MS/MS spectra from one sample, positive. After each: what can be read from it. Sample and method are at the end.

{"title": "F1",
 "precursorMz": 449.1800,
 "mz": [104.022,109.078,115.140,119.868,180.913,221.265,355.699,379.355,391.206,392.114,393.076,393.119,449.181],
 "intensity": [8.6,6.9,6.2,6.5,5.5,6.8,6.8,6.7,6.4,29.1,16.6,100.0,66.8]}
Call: Neutral losses: C4H8 to 393.119. By mass alone: 109.078 C6H9N2+. It comes off at 442 s.

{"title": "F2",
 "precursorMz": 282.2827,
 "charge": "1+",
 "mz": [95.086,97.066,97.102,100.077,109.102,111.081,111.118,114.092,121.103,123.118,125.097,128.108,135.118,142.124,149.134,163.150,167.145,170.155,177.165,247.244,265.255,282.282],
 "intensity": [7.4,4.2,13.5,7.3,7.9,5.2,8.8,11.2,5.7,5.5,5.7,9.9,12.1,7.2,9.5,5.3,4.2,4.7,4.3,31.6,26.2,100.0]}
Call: Tentatively the lipid FA 18:1 amide (C18H35NO, [M+H]+). It comes off at 465 s.
Annotated peaks: m/z 282.282 precursor; m/z 265.255 C18H33O+; m/z 247.244 C18H31+; m/z 167.145 C11H19O+; m/z 149.134 C11H17+; m/z 142.124 C8H16NO+; m/z 135.118 C10H15+; m/z 128.108 C7H14NO+; m/z 125.097 C8H13O+; m/z 123.118 C9H15+; m/z 121.103 C9H13+; m/z 114.092 C6H12NO+; m/z 111.118 C8H15+; m/z 111.081 C7H11O+; m/z 109.102 C8H13+; m/z 100.077 C5H10NO+; m/z 97.102 C7H13+; m/z 97.066 C6H9O+; m/z 95.086 C7H11+

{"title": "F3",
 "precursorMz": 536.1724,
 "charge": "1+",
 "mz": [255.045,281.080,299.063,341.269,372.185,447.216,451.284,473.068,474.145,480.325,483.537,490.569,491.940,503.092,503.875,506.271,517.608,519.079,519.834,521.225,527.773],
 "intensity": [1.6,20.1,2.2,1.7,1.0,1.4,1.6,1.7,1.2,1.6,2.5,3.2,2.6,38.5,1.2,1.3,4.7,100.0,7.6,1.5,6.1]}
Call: Reads as siloxane background ion. A better scan would help confirm this. It comes off at 495 s.

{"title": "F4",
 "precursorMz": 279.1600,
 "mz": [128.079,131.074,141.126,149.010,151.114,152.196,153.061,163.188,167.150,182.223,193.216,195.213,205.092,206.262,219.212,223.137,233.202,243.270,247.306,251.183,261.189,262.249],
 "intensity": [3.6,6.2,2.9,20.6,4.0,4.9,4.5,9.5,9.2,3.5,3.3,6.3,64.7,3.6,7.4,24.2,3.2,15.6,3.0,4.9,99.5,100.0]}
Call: Composition C16H23O4+; not identified further. A better scan would help confirm this. Much of the strong signal is not assigned to this ion. It comes off at 520 s.

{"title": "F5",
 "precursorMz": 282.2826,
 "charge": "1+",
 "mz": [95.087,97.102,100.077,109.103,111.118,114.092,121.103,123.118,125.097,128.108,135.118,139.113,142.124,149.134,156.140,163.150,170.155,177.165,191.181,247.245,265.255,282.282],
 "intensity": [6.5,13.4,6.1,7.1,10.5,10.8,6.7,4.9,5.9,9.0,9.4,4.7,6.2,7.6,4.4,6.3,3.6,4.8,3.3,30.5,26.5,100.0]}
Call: Tentatively the lipid FA 18:1 amide (C18H35NO, [M+H]+). It comes off at 574 s.
Annotated peaks: m/z 282.282 precursor; m/z 265.255 C18H33O+; m/z 247.245 C18H31+; m/z 170.155 C10H20NO+; m/z 156.140 C9H18NO+; m/z 149.134 C11H17+; m/z 142.124 C8H16NO+; m/z 139.113 C9H15O+; m/z 135.118 C10H15+; m/z 128.108 C7H14NO+; m/z 125.097 C8H13O+; m/z 123.118 C9H15+; m/z 121.103 C9H13+; m/z 114.092 C6H12NO+; m/z 111.118 C8H15+; m/z 109.103 C8H13+; m/z 100.077 C5H10NO+; m/z 97.102 C7H13+; m/z 95.087 C7H11+

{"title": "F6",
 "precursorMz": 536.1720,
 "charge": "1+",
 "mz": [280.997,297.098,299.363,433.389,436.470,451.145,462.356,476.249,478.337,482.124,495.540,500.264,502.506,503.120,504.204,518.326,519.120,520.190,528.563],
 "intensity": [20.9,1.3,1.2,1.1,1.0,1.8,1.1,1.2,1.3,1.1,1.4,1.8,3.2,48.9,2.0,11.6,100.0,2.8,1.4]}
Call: Reads as siloxane background ion. A better scan would help confirm this. It comes off at 579 s.

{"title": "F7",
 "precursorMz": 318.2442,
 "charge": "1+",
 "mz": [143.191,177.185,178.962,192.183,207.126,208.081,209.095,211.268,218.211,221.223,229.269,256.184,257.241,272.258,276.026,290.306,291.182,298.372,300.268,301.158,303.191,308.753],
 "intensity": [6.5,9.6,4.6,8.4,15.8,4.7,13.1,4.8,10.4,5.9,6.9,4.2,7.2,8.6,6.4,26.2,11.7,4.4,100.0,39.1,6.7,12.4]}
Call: Tentative composition C18H33NNaO2+. Another ion of the same compound would help confirm this. Much of the strong signal is not assigned to this ion. It comes off at 620 s.

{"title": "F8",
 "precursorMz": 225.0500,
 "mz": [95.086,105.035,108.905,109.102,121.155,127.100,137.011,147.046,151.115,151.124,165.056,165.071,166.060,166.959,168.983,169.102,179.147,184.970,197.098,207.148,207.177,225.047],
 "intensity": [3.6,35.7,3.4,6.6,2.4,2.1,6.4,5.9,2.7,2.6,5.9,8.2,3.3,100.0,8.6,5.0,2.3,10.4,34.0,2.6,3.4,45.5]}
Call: Unknown. It comes off at 623 s.

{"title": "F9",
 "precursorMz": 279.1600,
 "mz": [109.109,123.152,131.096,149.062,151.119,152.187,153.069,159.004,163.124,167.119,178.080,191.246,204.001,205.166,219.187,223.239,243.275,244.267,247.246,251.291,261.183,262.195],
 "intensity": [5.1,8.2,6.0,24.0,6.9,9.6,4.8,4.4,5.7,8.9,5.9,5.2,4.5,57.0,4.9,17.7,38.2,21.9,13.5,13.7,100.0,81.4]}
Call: Composition C16H23O4+; not identified further. A better scan would help confirm this. Much of the strong signal is not assigned to this ion. It comes off at 637 s.

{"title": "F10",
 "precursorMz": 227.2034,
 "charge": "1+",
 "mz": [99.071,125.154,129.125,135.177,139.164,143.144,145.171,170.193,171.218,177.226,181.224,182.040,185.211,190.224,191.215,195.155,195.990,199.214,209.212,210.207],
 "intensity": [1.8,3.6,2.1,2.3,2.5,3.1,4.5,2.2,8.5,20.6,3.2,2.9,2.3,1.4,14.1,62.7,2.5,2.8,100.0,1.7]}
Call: Composition C14H27O2+; not identified further. A better scan would help confirm this. Much of the strong signal is not assigned to this ion. It comes off at 639 s.

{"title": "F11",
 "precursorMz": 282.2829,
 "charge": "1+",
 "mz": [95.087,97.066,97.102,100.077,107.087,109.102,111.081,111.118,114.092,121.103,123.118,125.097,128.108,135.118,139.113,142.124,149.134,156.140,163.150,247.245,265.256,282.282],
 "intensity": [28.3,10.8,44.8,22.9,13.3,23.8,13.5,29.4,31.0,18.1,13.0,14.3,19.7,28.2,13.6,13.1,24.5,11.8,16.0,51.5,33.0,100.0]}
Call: Tentatively the lipid FA 18:1 amide (C18H35NO, [M+H]+). It comes off at 639 s.
Annotated peaks: m/z 282.282 precursor; m/z 265.256 C18H33O+; m/z 247.245 C18H31+; m/z 156.140 C9H18NO+; m/z 149.134 C11H17+; m/z 142.124 C8H16NO+; m/z 139.113 C9H15O+; m/z 135.118 C10H15+; m/z 128.108 C7H14NO+; m/z 125.097 C8H13O+; m/z 123.118 C9H15+; m/z 121.103 C9H13+; m/z 114.092 C6H12NO+; m/z 111.118 C8H15+; m/z 111.081 C7H11O+; m/z 109.102 C8H13+; m/z 107.087 C8H11+; m/z 100.077 C5H10NO+; m/z 97.102 C7H13+; m/z 97.066 C6H9O+; m/z 95.087 C7H11+

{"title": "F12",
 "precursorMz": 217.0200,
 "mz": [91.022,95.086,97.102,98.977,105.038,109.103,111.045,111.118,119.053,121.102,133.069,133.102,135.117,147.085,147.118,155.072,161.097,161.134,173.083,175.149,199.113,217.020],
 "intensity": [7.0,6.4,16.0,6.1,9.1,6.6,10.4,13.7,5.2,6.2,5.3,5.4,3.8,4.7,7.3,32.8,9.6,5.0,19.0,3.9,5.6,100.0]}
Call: Unassigned. It comes off at 658 s.

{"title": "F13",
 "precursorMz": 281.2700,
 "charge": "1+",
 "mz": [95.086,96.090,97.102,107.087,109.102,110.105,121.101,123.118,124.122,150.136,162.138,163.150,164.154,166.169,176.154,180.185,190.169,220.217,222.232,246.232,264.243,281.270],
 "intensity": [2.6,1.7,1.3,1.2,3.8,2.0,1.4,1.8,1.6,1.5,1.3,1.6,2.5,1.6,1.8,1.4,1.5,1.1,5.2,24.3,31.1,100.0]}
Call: Tentative composition C18H34NO+. What was isolated is the M+1 isotope of that ion. It comes off at 691 s.

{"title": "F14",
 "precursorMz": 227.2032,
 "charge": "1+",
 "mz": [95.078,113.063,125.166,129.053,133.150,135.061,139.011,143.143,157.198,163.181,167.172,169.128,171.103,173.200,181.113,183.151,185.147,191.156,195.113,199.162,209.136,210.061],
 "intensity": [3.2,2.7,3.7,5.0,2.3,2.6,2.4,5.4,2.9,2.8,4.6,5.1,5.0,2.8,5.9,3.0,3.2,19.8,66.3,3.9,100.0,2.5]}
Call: Composition C14H27O2+; not identified further. A better scan would help confirm this. Much of the strong signal is not assigned to this ion. It comes off at 704 s.

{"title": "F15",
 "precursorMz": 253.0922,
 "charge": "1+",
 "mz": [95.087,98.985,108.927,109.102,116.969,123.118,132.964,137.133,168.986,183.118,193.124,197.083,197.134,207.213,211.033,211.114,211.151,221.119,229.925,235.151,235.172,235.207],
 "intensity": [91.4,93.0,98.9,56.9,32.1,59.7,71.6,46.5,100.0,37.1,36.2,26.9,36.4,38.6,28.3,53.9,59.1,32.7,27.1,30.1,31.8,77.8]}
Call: By mass alone: 123.118 C9H15+, 95.087 C7H11+. It comes off at 727 s.

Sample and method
Organism: Mus musculus
Acquired on: LTQ Orbitrap Velos
Preparation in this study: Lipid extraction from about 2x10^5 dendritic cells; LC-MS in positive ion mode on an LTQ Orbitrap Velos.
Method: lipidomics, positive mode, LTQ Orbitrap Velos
Material: dendritic cells
Treatment: West Nile virus wild type (WNV-NY)
Time: 4 h
Data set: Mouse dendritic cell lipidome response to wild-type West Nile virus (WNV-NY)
